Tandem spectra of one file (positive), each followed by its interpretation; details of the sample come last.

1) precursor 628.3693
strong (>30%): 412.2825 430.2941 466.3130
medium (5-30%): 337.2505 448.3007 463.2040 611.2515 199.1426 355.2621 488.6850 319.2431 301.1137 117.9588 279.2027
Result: Ion C32H54NO11+, likely [M+H]+ of C32H53NO11; structure open. (p = 0.83).
Possible structures for C32H53NO11 [M+H]+ (probability): CC(CCC(=O)NCC(=O)O)C1CCC2C3C(O)CC4CC(OC5OC(CO)C(O)C(O)C5O)CCC4(C)C3CC(O)C12C (in silico) 0.11 | CC(CCC(=O)NCC(=O)O)C1CCC2C3C(OC4OC(CO)C(O)C(O)C4O)CC4CC(O)CCC4(C)C3CC(O)C12C (in silico) 0.04 | none of these 0.85
Fragment ions: 463.2040 C20H33NO11+• | 430.2941 C26H40NO4+ | 412.2825 C23H40O6+• | 355.2621 C24H35O2+ | 337.2505 C24H33O+ | 319.2431 C24H31+ | 301.1137 C10H21O10+

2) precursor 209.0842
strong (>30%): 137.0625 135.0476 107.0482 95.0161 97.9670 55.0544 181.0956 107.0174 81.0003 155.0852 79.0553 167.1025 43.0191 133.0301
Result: Tentative formulas, best first: C8H17O4S+ (score 0.24, explains 55%). By mass alone: 155.0852 C12H11+, 79.0553 C6H7+, 55.0544 C4H7+.

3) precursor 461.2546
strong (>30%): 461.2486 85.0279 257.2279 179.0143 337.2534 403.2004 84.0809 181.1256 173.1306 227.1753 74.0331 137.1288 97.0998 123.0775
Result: By mass alone: 85.0279 C4H5O2+, 84.0809 C5H10N+. Possible markers: 84.0809 (lysine or pipecolate immonium).

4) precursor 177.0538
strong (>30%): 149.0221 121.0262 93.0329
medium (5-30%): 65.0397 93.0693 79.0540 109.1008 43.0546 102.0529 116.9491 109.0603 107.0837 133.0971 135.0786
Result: Tentative composition C10H9O3+. (p = 0.62).
Fragment ions: 149.0221 C8H5O3+ (C2H4 lost) | 93.0693 C7H9+ (C3O3 lost) | 93.0329 C6H5O+ (C4H4O2 lost) | 79.0540 C6H7+ (C4H2O3 lost)

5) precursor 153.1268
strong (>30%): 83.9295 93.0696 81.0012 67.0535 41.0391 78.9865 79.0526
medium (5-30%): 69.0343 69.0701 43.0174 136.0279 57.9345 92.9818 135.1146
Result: Composition C10H17O+; not identified further. Much of the strong signal is not assigned to this ion.

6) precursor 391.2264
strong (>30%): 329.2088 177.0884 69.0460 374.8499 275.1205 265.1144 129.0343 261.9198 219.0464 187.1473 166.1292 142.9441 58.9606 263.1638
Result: No confident match or formula.

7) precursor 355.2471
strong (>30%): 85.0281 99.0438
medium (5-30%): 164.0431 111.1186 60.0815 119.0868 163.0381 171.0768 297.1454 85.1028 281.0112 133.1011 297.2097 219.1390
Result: Tentative composition C20H35O5+.

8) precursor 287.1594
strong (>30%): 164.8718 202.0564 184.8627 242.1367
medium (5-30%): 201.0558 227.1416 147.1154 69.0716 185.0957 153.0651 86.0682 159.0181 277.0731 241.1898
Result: Neutral losses: CH3NO to 242.1367.

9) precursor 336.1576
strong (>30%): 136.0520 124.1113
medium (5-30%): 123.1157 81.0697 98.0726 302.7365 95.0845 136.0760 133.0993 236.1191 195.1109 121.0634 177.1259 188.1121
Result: By mass alone: 81.0697 C6H9+.

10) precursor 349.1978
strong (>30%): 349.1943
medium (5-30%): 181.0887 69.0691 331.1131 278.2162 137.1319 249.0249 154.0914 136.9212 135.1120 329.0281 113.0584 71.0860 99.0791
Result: By mass alone: 137.1319 C10H17+, 135.1120 C5H15N2O2+, 71.0860 C5H11+, 69.0691 C5H9+.

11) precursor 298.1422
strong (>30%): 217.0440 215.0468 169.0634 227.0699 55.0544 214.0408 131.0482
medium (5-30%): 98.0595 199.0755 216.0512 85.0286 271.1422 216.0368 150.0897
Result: By mass alone: 85.0286 C4H5O2+, 55.0544 C4H7+.

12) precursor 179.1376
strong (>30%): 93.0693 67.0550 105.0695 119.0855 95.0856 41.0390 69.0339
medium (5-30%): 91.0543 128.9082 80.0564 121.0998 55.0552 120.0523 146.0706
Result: No confident match or formula.

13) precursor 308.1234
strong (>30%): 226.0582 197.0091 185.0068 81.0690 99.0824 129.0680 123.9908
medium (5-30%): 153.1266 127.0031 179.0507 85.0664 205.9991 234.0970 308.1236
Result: By mass alone: 127.0031 C5H3O4+.

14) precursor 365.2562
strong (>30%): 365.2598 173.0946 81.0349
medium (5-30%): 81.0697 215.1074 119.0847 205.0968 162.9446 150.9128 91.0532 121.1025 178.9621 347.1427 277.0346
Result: By mass alone: 81.0697 C6H9+.

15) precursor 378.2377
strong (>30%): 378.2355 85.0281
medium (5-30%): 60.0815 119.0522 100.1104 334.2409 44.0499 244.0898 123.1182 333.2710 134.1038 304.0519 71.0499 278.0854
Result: By mass alone: 85.0281 C4H5O2+, 71.0499 C4H7O+, 60.0815 C3H10N+, 44.0499 C2H6N+. Possible markers: 85.0281 (the acylcarnitine marker).

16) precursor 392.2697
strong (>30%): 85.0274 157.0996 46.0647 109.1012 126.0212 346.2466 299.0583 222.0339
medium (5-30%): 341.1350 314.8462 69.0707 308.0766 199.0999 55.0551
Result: By mass alone: 109.1012 C8H13+, 69.0707 C5H9+, 55.0551 C4H7+, 46.0647 C2H8N+.

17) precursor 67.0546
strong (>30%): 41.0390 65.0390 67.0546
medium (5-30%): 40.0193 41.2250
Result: Tentative composition C5H7+. (p = 0.89).
Fragment ions: 67.0546 precursor | 41.0390 C3H5+ (C2H2 lost)

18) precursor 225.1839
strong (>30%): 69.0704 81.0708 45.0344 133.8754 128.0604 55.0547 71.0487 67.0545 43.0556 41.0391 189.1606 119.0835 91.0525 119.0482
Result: Tentative composition C14H25O2+.

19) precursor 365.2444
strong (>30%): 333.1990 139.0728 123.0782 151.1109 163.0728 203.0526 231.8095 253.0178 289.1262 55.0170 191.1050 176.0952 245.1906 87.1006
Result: By mass alone: 55.0170 C3H3O+.

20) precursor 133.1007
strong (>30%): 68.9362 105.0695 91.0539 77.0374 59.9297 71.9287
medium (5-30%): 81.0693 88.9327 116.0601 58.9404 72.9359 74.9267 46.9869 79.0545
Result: Composition C10H13+; not identified further. Much of the strong signal is not assigned to this ion.

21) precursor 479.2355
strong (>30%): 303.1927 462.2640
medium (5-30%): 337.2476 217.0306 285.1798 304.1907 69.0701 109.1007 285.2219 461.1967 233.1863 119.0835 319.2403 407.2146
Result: By mass alone: 109.1007 C8H13+, 69.0701 C5H9+.

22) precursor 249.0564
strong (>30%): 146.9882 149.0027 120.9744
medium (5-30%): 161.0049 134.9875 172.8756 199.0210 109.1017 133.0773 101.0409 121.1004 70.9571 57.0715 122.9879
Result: No confident match or formula.

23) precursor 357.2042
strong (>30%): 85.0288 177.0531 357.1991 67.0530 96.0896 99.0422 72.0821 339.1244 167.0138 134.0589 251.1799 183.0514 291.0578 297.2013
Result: By mass alone: 85.0288 C4H5O2+.

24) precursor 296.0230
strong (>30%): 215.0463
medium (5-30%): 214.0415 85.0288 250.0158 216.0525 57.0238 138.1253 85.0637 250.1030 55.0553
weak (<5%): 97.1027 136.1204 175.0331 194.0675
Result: Composition C14H12Cl2NO2+; not identified further. Much of the strong signal is not assigned to this ion.

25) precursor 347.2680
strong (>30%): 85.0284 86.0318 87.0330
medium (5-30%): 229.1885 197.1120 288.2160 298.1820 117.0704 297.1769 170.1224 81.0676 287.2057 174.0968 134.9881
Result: By mass alone: 117.0704 C9H9+, 85.0284 C4H5O2+.

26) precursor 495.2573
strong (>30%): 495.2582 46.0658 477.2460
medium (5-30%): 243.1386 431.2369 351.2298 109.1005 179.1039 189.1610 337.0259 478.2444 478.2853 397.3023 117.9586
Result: Neutral losses: H2O to 477.2460. By mass alone: 109.1005 C8H13+, 46.0658 C2H8N+.

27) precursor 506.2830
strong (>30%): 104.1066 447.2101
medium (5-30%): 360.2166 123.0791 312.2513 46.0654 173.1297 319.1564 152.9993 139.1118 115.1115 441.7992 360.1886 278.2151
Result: Neutral losses: C3H9N to 447.2101. By mass alone: 104.1066 C5H14NO+, 46.0654 C2H8N+. Possible markers: 104.1066 (choline).

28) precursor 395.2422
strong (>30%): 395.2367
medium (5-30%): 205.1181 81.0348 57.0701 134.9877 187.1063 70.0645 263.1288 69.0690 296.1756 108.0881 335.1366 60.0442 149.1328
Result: By mass alone: 149.1328 C11H17+, 70.0645 C4H8N+, 69.0690 C5H9+, 60.0442 C2H6NO+, 57.0701 C4H9+. Possible markers: 70.0645 (proline immonium).

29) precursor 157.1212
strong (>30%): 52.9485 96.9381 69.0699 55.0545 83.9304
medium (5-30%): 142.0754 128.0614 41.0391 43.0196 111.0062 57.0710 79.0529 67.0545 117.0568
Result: By mass alone: 69.0699 C5H9+, 67.0545 C5H7+, 55.0545 C4H7+, 41.0391 C3H5+.

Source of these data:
Species: Homo sapiens
Instrument: 6545 Q-TOF LC/MS
Study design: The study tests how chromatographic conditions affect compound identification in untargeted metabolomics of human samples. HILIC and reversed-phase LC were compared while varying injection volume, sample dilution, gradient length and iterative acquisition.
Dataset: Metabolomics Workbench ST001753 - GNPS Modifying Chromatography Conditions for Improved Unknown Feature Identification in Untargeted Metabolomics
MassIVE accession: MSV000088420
